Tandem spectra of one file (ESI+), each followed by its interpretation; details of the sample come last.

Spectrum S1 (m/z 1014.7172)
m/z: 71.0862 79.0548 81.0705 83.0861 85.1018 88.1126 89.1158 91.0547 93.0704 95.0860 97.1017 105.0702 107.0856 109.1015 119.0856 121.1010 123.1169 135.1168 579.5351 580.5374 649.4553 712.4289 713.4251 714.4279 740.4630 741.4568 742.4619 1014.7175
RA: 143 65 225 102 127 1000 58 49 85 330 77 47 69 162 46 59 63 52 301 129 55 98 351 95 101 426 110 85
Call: Low-mass fragments fit 135.1168 C10H15+, 123.1169 C9H15+, 121.1010 C9H13+, 109.1015 C8H13+, 107.0856 C8H11+, 97.1017 C7H13+, 95.0860 C7H11+, 93.0704 C7H9+, 88.1126 C5H14N+, 85.1018 C6H13+, 83.0861 C6H11+, 81.0705 C6H9+, 79.0548 C6H7+, 71.0862 C5H11+. No formula scored well. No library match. Retention 12.8 min.

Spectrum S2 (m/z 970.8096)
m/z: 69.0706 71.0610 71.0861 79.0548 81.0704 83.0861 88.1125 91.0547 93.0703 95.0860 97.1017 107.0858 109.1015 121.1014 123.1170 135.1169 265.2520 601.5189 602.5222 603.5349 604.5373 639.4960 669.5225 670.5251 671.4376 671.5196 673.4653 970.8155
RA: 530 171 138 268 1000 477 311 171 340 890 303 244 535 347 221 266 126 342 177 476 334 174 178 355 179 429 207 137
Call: Low-mass fragments fit 135.1169 C10H15+, 123.1170 C9H15+, 121.1014 C9H13+, 109.1015 C8H13+, 107.0858 C8H11+, 97.1017 C7H13+, 95.0860 C7H11+, 93.0703 C7H9+, 91.0547 C7H7+, 88.1125 C5H14N+, 83.0861 C6H11+, 81.0704 C6H9+, 79.0548 C6H7+, 71.0861 C5H11+, 71.0610 C3H7N2+, 69.0706 C5H9+. Often a marker: 91.0547 (benzyl or tropylium); isomers are possible. No formula scored well. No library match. Retention 12.7 min.

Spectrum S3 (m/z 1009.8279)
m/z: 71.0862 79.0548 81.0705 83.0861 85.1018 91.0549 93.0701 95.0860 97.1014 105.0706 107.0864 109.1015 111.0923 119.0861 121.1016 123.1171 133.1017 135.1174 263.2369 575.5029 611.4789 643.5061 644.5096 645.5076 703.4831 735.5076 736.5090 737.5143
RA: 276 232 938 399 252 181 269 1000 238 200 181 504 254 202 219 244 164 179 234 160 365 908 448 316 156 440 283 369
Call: Low-mass fragments fit 135.1174 C10H15+, 133.1017 C10H13+, 123.1171 C9H15+, 121.1016 C9H13+, 119.0861 C9H11+, 111.0923 C6H11N2+, 109.1015 C8H13+, 107.0864 C8H11+, 105.0706 C8H9+, 97.1014 C7H13+, 95.0860 C7H11+, 93.0701 C7H9+, 91.0549 C7H7+, 85.1018 C6H13+, 83.0861 C6H11+, 81.0705 C6H9+, 79.0548 C6H7+, 71.0862 C5H11+. Often a marker: 91.0549 (benzyl or tropylium); isomers are possible. No formula scored well. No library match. Retention 12.8 min.

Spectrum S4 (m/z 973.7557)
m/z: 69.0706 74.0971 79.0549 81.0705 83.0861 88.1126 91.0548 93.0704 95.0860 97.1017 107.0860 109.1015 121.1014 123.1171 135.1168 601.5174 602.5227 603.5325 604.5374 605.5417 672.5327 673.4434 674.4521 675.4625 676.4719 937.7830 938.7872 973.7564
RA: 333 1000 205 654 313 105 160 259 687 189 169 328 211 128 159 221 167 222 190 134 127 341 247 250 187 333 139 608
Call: Precursor loses HCl to 937.7830. Low-mass fragments fit 135.1168 C10H15+, 123.1171 C9H15+, 121.1014 C9H13+, 109.1015 C8H13+, 107.0860 C8H11+, 97.1017 C7H13+, 95.0860 C7H11+, 93.0704 C7H9+, 91.0548 C7H7+, 88.1126 C5H14N+, 83.0861 C6H11+, 81.0705 C6H9+, 79.0549 C6H7+, 74.0971 C4H12N+, 69.0706 C5H9+. Often a marker: 91.0548 (benzyl or tropylium); isomers are possible. No formula scored well. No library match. Retention 12.8 min.

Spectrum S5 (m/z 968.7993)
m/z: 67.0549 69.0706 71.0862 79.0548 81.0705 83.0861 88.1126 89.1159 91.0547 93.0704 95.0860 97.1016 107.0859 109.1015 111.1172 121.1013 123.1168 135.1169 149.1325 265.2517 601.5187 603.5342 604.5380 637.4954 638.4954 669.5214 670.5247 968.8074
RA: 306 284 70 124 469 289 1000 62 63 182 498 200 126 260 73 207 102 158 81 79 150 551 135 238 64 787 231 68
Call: Low-mass fragments fit 149.1325 C11H17+, 135.1169 C10H15+, 123.1168 C9H15+, 121.1013 C9H13+, 111.1172 C8H15+, 109.1015 C8H13+, 107.0859 C8H11+, 97.1016 C7H13+, 95.0860 C7H11+, 93.0704 C7H9+, 91.0547 C7H7+, 88.1126 C5H14N+, 83.0861 C6H11+, 81.0705 C6H9+, 79.0548 C6H7+, 71.0862 C5H11+, 69.0706 C5H9+, 67.0549 C5H7+. No formula scored well. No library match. Retention 12.7 min.

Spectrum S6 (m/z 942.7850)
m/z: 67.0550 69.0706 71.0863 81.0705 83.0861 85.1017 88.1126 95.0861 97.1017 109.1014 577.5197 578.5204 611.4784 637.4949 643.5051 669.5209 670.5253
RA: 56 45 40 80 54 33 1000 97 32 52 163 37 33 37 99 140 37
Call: Low-mass fragments fit 109.1014 C8H13+, 95.0861 C7H11+, 88.1126 C5H14N+, 83.0861 C6H11+, 81.0705 C6H9+, 67.0550 C5H7+. No formula scored well. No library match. Retention 12.8 min.

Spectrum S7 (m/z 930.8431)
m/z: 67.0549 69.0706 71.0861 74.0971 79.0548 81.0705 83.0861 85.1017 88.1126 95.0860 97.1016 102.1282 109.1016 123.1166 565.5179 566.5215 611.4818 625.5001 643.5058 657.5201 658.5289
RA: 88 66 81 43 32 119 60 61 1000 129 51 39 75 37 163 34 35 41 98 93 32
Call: Low-mass fragments fit 109.1016 C8H13+, 97.1016 C7H13+, 95.0860 C7H11+, 88.1126 C5H14N+, 85.1017 C6H13+, 83.0861 C6H11+, 81.0705 C6H9+, 71.0861 C5H11+, 69.0706 C5H9+, 67.0549 C5H7+. No formula scored well. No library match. Retention 12.9 min.

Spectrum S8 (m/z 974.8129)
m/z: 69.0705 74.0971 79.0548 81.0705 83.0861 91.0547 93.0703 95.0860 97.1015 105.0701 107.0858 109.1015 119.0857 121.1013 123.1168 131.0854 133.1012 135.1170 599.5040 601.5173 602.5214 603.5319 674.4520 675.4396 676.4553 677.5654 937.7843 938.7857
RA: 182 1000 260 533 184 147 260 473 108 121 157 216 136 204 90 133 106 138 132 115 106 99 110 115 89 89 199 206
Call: Tentative composition C63H108NO6+. Retention 12.7 min.
Annotated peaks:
  69.0705 = C5H9+
  79.0548 = C6H7+
  81.0705 = C6H9+
  83.0861 = C6H11+
  91.0547 = C7H7+
  93.0703 = C7H9+
  95.0860 = C7H11+
  97.1015 = C7H13+
  105.0701 = C8H9+
  107.0858 = C8H11+
  109.1015 = C8H13+
  119.0857 = C9H11+
  121.1013 = C9H13+
  123.1168 = C9H15+
  131.0854 = C10H11+
  133.1012 = C10H13+
  135.1170 = C10H15+
  599.5040 = C39H67O4+
  601.5173 = C39H69O4+
  937.7843 = C63H103NO4+•

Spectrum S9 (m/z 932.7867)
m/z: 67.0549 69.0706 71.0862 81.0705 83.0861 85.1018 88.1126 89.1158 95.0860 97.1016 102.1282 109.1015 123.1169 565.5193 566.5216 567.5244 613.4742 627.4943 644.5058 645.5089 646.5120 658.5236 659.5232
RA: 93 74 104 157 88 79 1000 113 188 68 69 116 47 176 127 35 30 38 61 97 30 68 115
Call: Low-mass fragments fit 109.1015 C8H13+, 102.1282 C6H16N+, 97.1016 C7H13+, 95.0860 C7H11+, 88.1126 C5H14N+, 85.1018 C6H13+, 83.0861 C6H11+, 81.0705 C6H9+, 71.0862 C5H11+, 69.0706 C5H9+, 67.0549 C5H7+. No formula scored well. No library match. Retention 12.9 min.

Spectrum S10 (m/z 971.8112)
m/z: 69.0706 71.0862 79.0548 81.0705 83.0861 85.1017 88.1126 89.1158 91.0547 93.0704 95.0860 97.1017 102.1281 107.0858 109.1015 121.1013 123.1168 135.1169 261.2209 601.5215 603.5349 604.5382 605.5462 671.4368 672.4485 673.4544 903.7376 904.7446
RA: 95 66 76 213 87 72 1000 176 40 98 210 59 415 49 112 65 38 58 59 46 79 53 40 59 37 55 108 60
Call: Low-mass fragments fit 135.1169 C10H15+, 121.1013 C9H13+, 109.1015 C8H13+, 102.1281 C6H16N+, 97.1017 C7H13+, 95.0860 C7H11+, 93.0704 C7H9+, 88.1126 C5H14N+, 85.1017 C6H13+, 83.0861 C6H11+, 81.0705 C6H9+, 79.0548 C6H7+, 71.0862 C5H11+, 69.0706 C5H9+. No formula scored well. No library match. Retention 12.9 min.

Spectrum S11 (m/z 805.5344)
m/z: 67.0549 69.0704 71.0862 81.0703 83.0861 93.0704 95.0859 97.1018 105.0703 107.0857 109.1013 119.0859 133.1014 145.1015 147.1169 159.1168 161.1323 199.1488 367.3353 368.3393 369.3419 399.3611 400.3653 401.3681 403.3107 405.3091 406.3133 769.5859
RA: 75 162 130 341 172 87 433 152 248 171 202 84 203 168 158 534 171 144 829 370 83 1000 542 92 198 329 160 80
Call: Low-mass fragments fit 159.1168 C12H15+, 147.1169 C11H15+, 145.1015 C11H13+, 133.1014 C10H13+, 119.0859 C9H11+, 109.1013 C8H13+, 107.0857 C8H11+, 105.0703 C8H9+, 97.1018 C7H13+, 95.0859 C7H11+, 93.0704 C7H9+, 83.0861 C6H11+, 81.0703 C6H9+, 71.0862 C5H11+, 69.0704 C5H9+, 67.0549 C5H7+. No formula scored well. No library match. Retention 12.7 min.

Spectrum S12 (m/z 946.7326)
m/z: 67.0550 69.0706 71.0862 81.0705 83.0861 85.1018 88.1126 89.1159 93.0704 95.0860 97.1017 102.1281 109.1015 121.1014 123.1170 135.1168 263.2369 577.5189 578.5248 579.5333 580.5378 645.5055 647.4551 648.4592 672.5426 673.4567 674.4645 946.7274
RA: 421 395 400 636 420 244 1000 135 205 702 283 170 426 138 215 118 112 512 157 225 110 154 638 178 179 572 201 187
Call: Low-mass fragments fit 135.1168 C10H15+, 123.1170 C9H15+, 121.1014 C9H13+, 109.1015 C8H13+, 102.1281 C6H16N+, 97.1017 C7H13+, 95.0860 C7H11+, 93.0704 C7H9+, 88.1126 C5H14N+, 85.1018 C6H13+, 83.0861 C6H11+, 81.0705 C6H9+, 71.0862 C5H11+, 69.0706 C5H9+, 67.0550 C5H7+. No formula scored well. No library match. Retention 12.9 min.

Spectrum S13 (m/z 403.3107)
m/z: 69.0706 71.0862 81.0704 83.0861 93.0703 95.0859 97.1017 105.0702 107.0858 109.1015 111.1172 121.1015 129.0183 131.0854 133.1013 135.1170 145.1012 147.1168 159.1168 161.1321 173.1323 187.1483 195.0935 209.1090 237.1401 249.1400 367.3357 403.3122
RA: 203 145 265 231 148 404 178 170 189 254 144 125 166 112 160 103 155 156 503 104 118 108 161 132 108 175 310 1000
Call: Precursor loses HCl to 367.3357. Low-mass fragments fit 159.1168 C12H15+, 147.1168 C11H15+, 145.1012 C11H13+, 135.1170 C10H15+, 133.1013 C10H13+, 131.0854 C10H11+, 121.1015 C9H13+, 111.1172 C8H15+, 109.1015 C8H13+, 107.0858 C8H11+, 105.0702 C8H9+, 97.1017 C7H13+, 95.0859 C7H11+, 93.0703 C7H9+, 83.0861 C6H11+, 81.0704 C6H9+, 71.0862 C5H11+, 69.0706 C5H9+. No formula scored well. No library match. Retention 12.9 min.

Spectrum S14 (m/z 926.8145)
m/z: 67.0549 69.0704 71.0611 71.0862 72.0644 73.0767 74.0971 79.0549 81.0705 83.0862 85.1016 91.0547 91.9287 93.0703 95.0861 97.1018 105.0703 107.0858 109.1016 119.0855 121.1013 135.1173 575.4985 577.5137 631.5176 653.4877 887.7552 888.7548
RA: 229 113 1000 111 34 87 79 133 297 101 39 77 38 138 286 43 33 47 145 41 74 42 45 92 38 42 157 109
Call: Composition C59H108NO6+; not identified further. Class: Glycerolipids. A better scan would help confirm this. Retention 12.7 min.
Annotated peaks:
  67.0549 = C5H7+
  69.0704 = C5H9+
  71.0862 = C5H11+
  79.0549 = C6H7+
  81.0705 = C6H9+
  83.0862 = C6H11+
  91.0547 = C7H7+
  93.0703 = C7H9+
  95.0861 = C7H11+
  97.1018 = C7H13+
  107.0858 = C8H11+
  109.1016 = C8H13+
  119.0855 = C9H11+
  121.1013 = C9H13+
  135.1173 = C10H15+

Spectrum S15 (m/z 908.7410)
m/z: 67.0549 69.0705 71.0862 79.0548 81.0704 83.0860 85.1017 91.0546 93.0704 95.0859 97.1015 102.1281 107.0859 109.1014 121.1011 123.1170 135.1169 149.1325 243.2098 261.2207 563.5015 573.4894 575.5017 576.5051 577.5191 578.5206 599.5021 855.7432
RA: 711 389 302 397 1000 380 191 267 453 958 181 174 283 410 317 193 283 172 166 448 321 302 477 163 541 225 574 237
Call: Low-mass fragments fit 149.1325 C11H17+, 135.1169 C10H15+, 123.1170 C9H15+, 121.1011 C9H13+, 109.1014 C8H13+, 107.0859 C8H11+, 102.1281 C6H16N+, 97.1015 C7H13+, 95.0859 C7H11+, 93.0704 C7H9+, 91.0546 C7H7+, 85.1017 C6H13+, 83.0860 C6H11+, 81.0704 C6H9+, 79.0548 C6H7+, 71.0862 C5H11+, 69.0705 C5H9+, 67.0549 C5H7+. Often a marker: 91.0546 (benzyl or tropylium); isomers are possible. No formula scored well. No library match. Retention 12.7 min.

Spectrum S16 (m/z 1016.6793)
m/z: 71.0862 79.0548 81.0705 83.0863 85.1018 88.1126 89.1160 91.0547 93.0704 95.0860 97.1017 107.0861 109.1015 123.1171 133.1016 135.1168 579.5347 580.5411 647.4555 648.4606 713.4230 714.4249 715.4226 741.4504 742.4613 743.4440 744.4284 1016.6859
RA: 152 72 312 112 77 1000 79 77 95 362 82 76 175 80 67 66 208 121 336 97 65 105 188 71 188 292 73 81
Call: Low-mass fragments fit 135.1168 C10H15+, 133.1016 C10H13+, 123.1171 C9H15+, 109.1015 C8H13+, 107.0861 C8H11+, 97.1017 C7H13+, 95.0860 C7H11+, 93.0704 C7H9+, 91.0547 C7H7+, 88.1126 C5H14N+, 85.1018 C6H13+, 83.0863 C6H11+, 81.0705 C6H9+, 79.0548 C6H7+, 71.0862 C5H11+. No formula scored well. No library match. Retention 12.8 min.

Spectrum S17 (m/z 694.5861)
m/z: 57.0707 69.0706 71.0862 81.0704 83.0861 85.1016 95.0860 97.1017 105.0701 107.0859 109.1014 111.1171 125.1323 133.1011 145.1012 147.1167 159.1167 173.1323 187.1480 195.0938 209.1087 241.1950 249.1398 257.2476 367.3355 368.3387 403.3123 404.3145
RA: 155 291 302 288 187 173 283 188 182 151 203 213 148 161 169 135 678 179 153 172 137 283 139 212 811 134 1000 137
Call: Ion C43H81ClNO3+, likely [M+NH4]+ of C43H77ClO3; structure open. Retention 12.9 min.
Candidates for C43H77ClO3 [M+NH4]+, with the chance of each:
  CCCCCCCCCCCCCCCC(=O)OC1CCC2(C)C3CCC4(C)C(C(C)CCCC(C)C)CCC4C3CC(Cl)C2(O)C1 (in silico): 0.11
  CCCCCCCCCCCCCCCC(=O)OC1CC2C3CCC(C(C)CCCC(C)C)C3(C)CCC2C2(C)CCC(Cl)CC12O (in silico): 0.04
  not listed: 0.85
Annotated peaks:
  57.0707 = C4H9+
  69.0706 = C5H9+
  71.0862 = C5H11+
  81.0704 = C6H9+
  83.0861 = C6H11+
  85.1016 = C6H13+
  95.0860 = C7H11+
  97.1017 = C7H13+
  105.0701 = C8H9+
  107.0859 = C8H11+
  109.1014 = C8H13+
  111.1171 = C8H15+
  125.1323 = C9H17+
  133.1011 = C10H13+
  145.1012 = C11H13+
  147.1167 = C11H15+
  159.1167 = C12H15+
  173.1323 = C13H17+
  187.1480 = C14H19+
  195.0938 = C12H16Cl+
  209.1087 = C13H18Cl+
  241.1950 = C18H25+
  249.1398 = C16H22Cl+
  257.2476 = C16H33O2+
  367.3355 = C27H43+

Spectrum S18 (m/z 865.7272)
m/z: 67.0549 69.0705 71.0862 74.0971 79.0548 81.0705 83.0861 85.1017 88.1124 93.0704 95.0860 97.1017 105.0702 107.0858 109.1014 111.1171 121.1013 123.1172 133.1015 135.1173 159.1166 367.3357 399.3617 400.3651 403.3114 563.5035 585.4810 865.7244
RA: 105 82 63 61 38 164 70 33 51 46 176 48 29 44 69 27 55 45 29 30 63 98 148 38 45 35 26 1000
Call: Ion C54H98NaO6+, likely [M+Na]+ of C54H98O6; structure open. Retention 12.9 min.
Annotated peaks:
  67.0549 = C5H7+
  69.0705 = C5H9+
  71.0862 = C5H11+
  79.0548 = C6H7+
  81.0705 = C6H9+
  83.0861 = C6H11+
  85.1017 = C6H13+
  93.0704 = C7H9+
  95.0860 = C7H11+
  97.1017 = C7H13+
  105.0702 = C8H9+
  107.0858 = C8H11+
  109.1014 = C8H13+
  111.1171 = C8H15+
  121.1013 = C9H13+
  123.1172 = C9H15+
  133.1015 = C10H13+
  135.1173 = C10H15+
  159.1166 = C12H15+
  865.7244 = C54H98NaO6+ (precursor)

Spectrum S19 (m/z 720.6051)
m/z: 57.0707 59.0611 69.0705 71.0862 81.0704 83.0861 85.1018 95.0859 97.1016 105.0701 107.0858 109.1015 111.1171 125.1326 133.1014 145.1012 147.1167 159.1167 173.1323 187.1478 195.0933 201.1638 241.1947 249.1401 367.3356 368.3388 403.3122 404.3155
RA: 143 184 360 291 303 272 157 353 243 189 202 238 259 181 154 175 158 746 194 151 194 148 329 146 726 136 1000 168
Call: Low-mass fragments fit 147.1167 C11H15+, 145.1012 C11H13+, 133.1014 C10H13+, 125.1326 C9H17+, 111.1171 C8H15+, 109.1015 C8H13+, 107.0858 C8H11+, 105.0701 C8H9+, 97.1016 C7H13+, 95.0859 C7H11+, 85.1018 C6H13+, 83.0861 C6H11+, 81.0704 C6H9+, 71.0862 C5H11+, 69.0705 C5H9+, 59.0611 C2H7N2+, 57.0707 C4H9+. No formula scored well. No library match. Retention 12.8 min.

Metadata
Species: Homo sapiens
Study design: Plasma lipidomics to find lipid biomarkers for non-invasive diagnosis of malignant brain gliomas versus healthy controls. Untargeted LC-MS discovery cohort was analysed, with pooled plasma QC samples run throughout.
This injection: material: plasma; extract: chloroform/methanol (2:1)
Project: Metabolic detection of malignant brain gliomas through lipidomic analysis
